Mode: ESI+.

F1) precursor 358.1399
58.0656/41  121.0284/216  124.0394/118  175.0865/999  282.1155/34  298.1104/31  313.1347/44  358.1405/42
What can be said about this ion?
Likely formula C18H19N3O5 ([M+H]+, ion C18H20N3O5+). A better scan would help confirm this. (p = 0.91). RT 190 s.
Fragment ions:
58.0656: C3H8N+
121.0284: C7H5O2+
124.0394: C6H6NO2+
175.0865: C10H11N2O+
358.1405: C18H20N3O5+ precursor

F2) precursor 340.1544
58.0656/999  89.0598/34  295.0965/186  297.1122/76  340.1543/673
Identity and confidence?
Likely formula C20H22NO4 ([M]+, ion C20H22NO4+). (p = 0.89). RT 192 s.
Structure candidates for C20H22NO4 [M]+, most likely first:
9% N-methylbulbocapnine, COc1ccc2c(c1O)-c1c3c(cc4c1C(C2)[N+](C)(C)CC4)OCO3
4% COc1cc2c(cc1O)C1Cc3cc4c(cc3C2C[N+]1(C)C)OCO4 (in silico)
3% COc1cc2c(cc1O)C1C[N+](C)(C)C2Cc2cc3c(cc21)OCO3 (in silico)
84% something else
Fragment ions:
58.0656: C3H8N+
295.0965: C18H15O4+
297.1122: C18H17O4+
340.1543: C20H22NO4+ precursor

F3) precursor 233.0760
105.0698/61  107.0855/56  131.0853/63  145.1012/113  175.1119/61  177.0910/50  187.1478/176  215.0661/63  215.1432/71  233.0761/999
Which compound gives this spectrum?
Losses from the precursor: H2O to 215.0661. Small ions: 145.1012 C11H13+, 131.0853 C10H11+, 107.0855 C8H11+, 105.0698 C8H9+. Formula: undetermined. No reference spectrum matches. RT 197 s.

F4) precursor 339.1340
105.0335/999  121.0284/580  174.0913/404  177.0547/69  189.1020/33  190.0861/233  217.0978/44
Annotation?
Ion formula probably C15H25NaO5P+. Possibly formed in the source. (p = 0.54). RT 203 s.
Fragment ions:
105.0335: C7H5O+
121.0284: C7H5O2+
217.0978: C10H18O3P+

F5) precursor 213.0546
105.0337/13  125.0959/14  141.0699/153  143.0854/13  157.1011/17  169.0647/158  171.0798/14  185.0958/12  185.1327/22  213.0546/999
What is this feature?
Ion formula probably C13H9O3+. This ion alone may not settle the call. (p = 0.84). RT 206 s.
Fragment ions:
105.0337: C7H5O+
141.0699: C11H9+
169.0647: C12H9O+
213.0546: C13H9O3+ precursor

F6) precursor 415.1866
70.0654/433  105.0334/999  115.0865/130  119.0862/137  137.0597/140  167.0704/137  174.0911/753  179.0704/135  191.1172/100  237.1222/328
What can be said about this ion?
Small ions: 167.0704 C9H11O3+, 137.0597 C8H9O2+, 115.0865 C5H11N2O+, 70.0654 C4H8N+. Often a marker: 70.0654 (proline immonium); isomers are possible. Formula: undetermined. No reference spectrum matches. RT 212 s.

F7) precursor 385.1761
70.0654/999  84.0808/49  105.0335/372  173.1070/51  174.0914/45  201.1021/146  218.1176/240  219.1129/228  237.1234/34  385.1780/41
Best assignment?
Ion formula probably C21H25N2O5+. (p = 0.58). RT 212 s.
Fragment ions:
70.0654: C4H8N+
84.0808: C5H10N+
105.0335: C7H5O+
173.1070: C11H13N2+
174.0914: C11H12NO+
201.1021: C12H13N2O+
218.1176: C13H16NO2+
219.1129: C12H15N2O2+
385.1780: C21H25N2O5+ precursor

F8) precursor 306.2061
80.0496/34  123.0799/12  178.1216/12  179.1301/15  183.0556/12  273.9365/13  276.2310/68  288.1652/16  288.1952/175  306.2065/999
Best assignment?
Likely formula C18H27NO3 ([M+H]+, ion C18H28NO3+). (p = 0.75). RT 222 s.
Fragment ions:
80.0496: C5H6N+
123.0799: C8H11O+
178.1216: C11H16NO+
288.1952: C18H26NO2+
306.2065: C18H28NO3+ precursor

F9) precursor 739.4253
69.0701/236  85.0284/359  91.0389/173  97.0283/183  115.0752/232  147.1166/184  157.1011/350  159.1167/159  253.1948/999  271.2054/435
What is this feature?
Tentatively Funkioside C, CC1CCC2(OC1)OC1CC3C4CC=C5CC(OC6OC(CO)C(OC7OC(CO)C(O)C(O)C7O)C(O)C6O)CCC5(C)C4CCC3(C)C1C2C or a related isomer (C39H62O13, [M+H]+). Class: Steroids and steroid derivatives. (p = 0.52). RT 224 s.
Structure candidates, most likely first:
10% Melongoside F, CC1CCC2(OC1)OC1CC3C4CC=C5CC(OC6OC(CO)C(O)C(O)C6OC6OC(CO)C(O)C(O)C6O)CCC5(C)C4CCC3(C)C1C2C as [M+H]+
5% Funkioside C, CC1CCC2(OC1)OC1CC3C4CC=C5CC(OC6OC(CO)C(OC7OC(CO)C(O)C(O)C7O)C(O)C6O)CCC5(C)C4CCC3(C)C1C2C as [M+H]+
5% CC(CCC1(O)OC2CC3C4CC=C5CC(OC6OC(CO)C(O)C(O)C6O)CCC5(C)C4CCC3(C)C2C1C)COC1OC(CO)C(O)C(O)C1O as [M+H-H2O]+
80% something else
Fragment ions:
69.0701: C5H9+
85.0284: C4H5O2+
91.0389: C3H7O3+
97.0283: C5H5O2+
115.0752: C6H11O2+
147.1166: C11H15+
157.1011: C12H13+
159.1167: C12H15+
253.1948: C19H25+
271.2054: C19H27O+

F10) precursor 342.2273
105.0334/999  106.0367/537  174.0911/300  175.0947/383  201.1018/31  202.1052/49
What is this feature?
Likely formula C18H31NO5 ([M+H]+, ion C18H32NO5+). A better scan would help confirm this. (p = 0.91). RT 225 s.
Fragment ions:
105.0334: C7H5O+
174.0911: C11H12NO+

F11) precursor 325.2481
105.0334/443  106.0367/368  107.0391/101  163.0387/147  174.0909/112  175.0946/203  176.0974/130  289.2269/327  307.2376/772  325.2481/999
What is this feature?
Ion formula probably C18H33N2O3+. (p = 0.55). RT 228 s.
Fragment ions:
105.0334: C7H5O+
163.0387: C9H7O3+
174.0909: C11H12NO+
289.2269: C18H29N2O+
307.2376: C18H31N2O2+
325.2481: C18H33N2O3+ precursor

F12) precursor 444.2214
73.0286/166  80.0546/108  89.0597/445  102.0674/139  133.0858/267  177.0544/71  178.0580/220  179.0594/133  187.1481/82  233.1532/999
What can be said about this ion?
Small ions: 133.0858 C6H13O3+, 89.0597 C4H9O2+, 73.0286 C3H5O2+. Often a marker: 133.0858 (polyethylene glycol unit), 89.0597 (polyethylene glycol unit); isomers are possible. Formula: undetermined. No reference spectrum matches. RT 228 s.

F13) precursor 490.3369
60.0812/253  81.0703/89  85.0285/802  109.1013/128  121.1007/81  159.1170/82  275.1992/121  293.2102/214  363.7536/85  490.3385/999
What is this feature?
A weak lead: CAR 18:1;O4, C25H47NO8, [M+H]+. (p = 0.81). RT 229 s.
Fragment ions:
60.0812: C3H10N+
81.0703: C6H9+
85.0285: C4H5O2+
109.1013: C8H13+
121.1007: C9H13+
159.1170: C12H15+
490.3385: C25H48NO8+ precursor

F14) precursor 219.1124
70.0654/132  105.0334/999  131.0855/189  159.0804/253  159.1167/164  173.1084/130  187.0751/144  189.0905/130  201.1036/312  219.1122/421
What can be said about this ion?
[M+H]+ of C12H14N2O2; best candidate, uncertain: N-(2-oxopiperidin-3-yl)benzamide, O=C(NC1CCCNC1=O)c1ccccc1. (p = 0.67). RT 230 s.
Structure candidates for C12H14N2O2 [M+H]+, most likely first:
67% N-(2-oxopiperidin-3-yl)benzamide, O=C(NC1CCCNC1=O)c1ccccc1
33% something else
Fragment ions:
70.0654: C4H8N+
105.0334: C7H5O+
131.0855: C10H11+
159.0804: C11H11O+
219.1122: C12H15N2O2+ precursor

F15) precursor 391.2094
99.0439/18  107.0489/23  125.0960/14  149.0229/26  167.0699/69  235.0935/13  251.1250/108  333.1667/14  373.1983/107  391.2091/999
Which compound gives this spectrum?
Ion formula probably C20H32NaO6+. (p = 0.66). RT 231 s.
Fragment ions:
99.0439: C5H7O2+
107.0489: C7H7O+
125.0960: C8H13O+
149.0229: C8H5O3+
167.0699: C9H11O3+
235.0935: C11H16NaO4+
251.1250: C12H20NaO4+
333.1667: C17H26NaO5+
373.1983: C20H30NaO5+
391.2091: C20H32NaO6+ precursor

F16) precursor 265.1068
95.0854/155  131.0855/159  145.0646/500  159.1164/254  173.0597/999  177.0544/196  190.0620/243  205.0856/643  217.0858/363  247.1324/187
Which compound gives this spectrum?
The ion is C14H17O5+. A better scan would help confirm this. (p = 0.95). RT 232 s.
Fragment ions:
95.0854: C7H11+
131.0855: C10H11+
145.0646: C10H9O+
159.1164: C12H15+
173.0597: C11H9O2+
177.0544: C10H9O3+
190.0620: C11H10O3+•
205.0856: C12H13O3+
217.0858: C13H13O3+

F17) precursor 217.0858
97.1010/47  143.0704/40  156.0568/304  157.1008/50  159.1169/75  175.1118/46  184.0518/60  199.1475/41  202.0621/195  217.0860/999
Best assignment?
The ion is C13H13O3+. A better scan would help confirm this. (p = 0.94). RT 233 s.
Fragment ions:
156.0568: C11H8O+•
184.0518: C12H8O2+•
202.0621: C12H10O3+•
217.0860: C13H13O3+ precursor

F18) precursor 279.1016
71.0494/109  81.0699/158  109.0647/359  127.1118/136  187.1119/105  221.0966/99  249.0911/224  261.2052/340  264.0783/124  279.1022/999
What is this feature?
The ion is C18H15O3+. A better scan would help confirm this. RT 233 s.

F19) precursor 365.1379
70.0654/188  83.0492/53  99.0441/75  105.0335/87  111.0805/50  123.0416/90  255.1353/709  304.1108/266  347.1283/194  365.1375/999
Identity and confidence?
Losses from the precursor: H2O to 347.1283. Small ions: 111.0805 C7H11O+, 99.0441 C5H7O2+, 83.0492 C5H7O+, 70.0654 C4H8N+. Often a marker: 70.0654 (proline immonium); isomers are possible. Formula: undetermined. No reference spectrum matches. RT 241 s.

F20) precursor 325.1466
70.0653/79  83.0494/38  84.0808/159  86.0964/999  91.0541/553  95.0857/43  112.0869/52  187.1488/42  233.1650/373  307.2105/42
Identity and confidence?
Small ions: 112.0869 C5H10N3+, 91.0541 C7H7+, 86.0964 C5H12N+, 84.0808 C5H10N+, 70.0653 C4H8N+. Often a marker: 91.0541 (benzyl or tropylium), 86.0964 (leucine or isoleucine immonium), 84.0808 (lysine or pipecolate immonium); isomers are possible. Formula: undetermined. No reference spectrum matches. RT 243 s.

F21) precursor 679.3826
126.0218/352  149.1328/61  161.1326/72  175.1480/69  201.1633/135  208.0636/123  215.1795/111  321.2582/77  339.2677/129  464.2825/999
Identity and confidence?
Likely formula C32H55NO11S ([M+NH4]+, ion C32H59N2O11S+). RT 251 s.

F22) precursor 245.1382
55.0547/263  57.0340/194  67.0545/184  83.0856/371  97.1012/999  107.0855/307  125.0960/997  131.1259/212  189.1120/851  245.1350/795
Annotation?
Losses from the precursor: C6H10O5 to 83.0856. Small ions: 125.0960 C8H13O+, 107.0855 C8H11+, 97.1012 C7H13+, 83.0856 C6H11+, 67.0545 C5H7+, 57.0340 C3H5O+, 55.0547 C4H7+. Formula: undetermined. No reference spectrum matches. RT 252 s.

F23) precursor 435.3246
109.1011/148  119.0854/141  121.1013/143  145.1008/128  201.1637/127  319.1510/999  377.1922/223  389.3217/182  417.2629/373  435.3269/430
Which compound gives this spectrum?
Ion formula probably C30H43O2+. A better scan would help confirm this. RT 261 s.

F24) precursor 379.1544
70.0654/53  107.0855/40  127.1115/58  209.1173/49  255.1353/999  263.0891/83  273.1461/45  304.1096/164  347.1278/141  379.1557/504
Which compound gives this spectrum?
Losses from the precursor: CH4O to 347.1278. Small ions: 127.1115 C8H15O+, 70.0654 C4H8N+. Formula: undetermined. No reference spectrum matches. RT 263 s.

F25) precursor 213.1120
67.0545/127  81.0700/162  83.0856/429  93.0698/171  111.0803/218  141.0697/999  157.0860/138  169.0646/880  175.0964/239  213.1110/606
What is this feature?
Ion formula probably C11H17O4+. (p = 0.84). RT 264 s.
Structure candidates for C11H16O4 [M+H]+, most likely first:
24% 8-oxo-8-prop-2-ynoxyoctanoic acid, C#CCOC(=O)CCCCCCC(=O)O
76% something else
Fragment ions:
67.0545: C5H7+
81.0700: C6H9+
83.0856: C6H11+
93.0698: C7H9+
111.0803: C7H11O+
141.0697: C11H9+
157.0860: C8H13O3+
175.0964: C8H15O4+
213.1110: C11H17O4+ precursor

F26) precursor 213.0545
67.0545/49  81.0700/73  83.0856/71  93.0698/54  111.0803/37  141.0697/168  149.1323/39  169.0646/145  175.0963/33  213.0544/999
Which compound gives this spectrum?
Ion formula probably C13H9O3+. This ion alone may not settle the call. RT 265 s.

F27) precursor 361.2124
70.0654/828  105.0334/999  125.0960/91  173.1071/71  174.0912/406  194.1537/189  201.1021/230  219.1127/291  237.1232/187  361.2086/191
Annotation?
Ion formula probably C20H29N2O4+. (p = 0.55). RT 272 s.
Fragment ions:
70.0654: C4H8N+
105.0334: C7H5O+
125.0960: C8H13O+
173.1071: C11H13N2+
174.0912: C11H12NO+
194.1537: C12H20NO+
201.1021: C12H13N2O+
219.1127: C12H15N2O2+
237.1232: C12H17N2O3+
361.2086: C20H29N2O4+ precursor

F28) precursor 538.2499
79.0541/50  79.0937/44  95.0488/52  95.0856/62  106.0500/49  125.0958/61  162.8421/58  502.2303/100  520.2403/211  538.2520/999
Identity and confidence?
Losses from the precursor: H2O to 520.2403. Small ions: 125.0958 C8H13O+, 106.0500 C3H8NO3+, 95.0856 C7H11+, 95.0488 C6H7O+, 79.0541 C6H7+. Formula: undetermined. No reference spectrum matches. RT 274 s.

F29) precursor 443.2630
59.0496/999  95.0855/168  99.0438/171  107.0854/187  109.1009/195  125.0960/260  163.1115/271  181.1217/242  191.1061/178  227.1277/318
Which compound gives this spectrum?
Ion formula probably C23H39O8+. This ion alone may not settle the call. (p = 0.83). RT 275 s.
Fragment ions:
59.0496: C3H7O+
95.0855: C7H11+
99.0438: C5H7O2+
107.0854: C8H11+
109.1009: C8H13+
125.0960: C8H13O+
163.1115: C11H15O+
181.1217: C11H17O2+
191.1061: C12H15O2+
227.1277: C12H19O4+

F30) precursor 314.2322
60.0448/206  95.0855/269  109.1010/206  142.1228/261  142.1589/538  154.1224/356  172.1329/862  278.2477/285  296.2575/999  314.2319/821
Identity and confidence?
Ion formula probably C17H32NO4+. (p = 0.80). RT 281 s.
Fragment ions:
60.0448: C2H6NO+
95.0855: C7H11+
109.1010: C8H13+
142.1228: C8H16NO+
142.1589: C9H20N+
154.1224: C9H16NO+
172.1329: C9H18NO2+
314.2319: C17H32NO4+ precursor

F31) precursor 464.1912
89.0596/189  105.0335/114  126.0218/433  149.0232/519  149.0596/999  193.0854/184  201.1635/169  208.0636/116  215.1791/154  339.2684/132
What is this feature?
Likely formula C23H26O9 ([M+NH4]+, ion C23H30NO9+). A better scan would help confirm this. (p = 0.72). RT 296 s.
Fragment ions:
89.0596: C4H9O2+
105.0335: C7H5O+
149.0232: C8H5O3+
149.0596: C9H9O2+
193.0854: C11H13O3+
201.1635: C15H21+
215.1791: C16H23+

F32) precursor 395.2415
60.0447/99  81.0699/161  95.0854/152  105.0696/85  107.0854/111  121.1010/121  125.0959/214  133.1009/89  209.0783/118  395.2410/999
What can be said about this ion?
Small ions: 133.1009 C10H13+, 125.0959 C8H13O+, 121.1010 C9H13+, 107.0854 C8H11+, 105.0696 C8H9+, 95.0854 C7H11+, 81.0699 C6H9+, 60.0447 C2H6NO+. Formula: undetermined. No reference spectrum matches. RT 318 s.

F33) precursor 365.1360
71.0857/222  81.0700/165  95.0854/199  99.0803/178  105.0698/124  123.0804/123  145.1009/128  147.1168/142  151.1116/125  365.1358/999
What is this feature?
Ion formula probably C20H22NaO5+. This ion alone may not settle the call. (p = 0.74). RT 321 s.
Fragment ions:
71.0857: C5H11+
81.0700: C6H9+
95.0854: C7H11+
99.0803: C6H11O+
105.0698: C8H9+
123.0804: C8H11O+
145.1009: C11H13+
147.1168: C11H15+
151.1116: C10H15O+
365.1358: C20H22NaO5+ precursor

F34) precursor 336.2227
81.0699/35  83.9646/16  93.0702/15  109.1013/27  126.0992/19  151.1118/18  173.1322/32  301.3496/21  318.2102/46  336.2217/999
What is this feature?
Ion formula probably C18H32NaO4+. The selected precursor is its M+1 isotope peak. (p = 0.71). RT 322 s.

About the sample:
Source given for the study: environmental samples
MS platform: Q Exactive
Study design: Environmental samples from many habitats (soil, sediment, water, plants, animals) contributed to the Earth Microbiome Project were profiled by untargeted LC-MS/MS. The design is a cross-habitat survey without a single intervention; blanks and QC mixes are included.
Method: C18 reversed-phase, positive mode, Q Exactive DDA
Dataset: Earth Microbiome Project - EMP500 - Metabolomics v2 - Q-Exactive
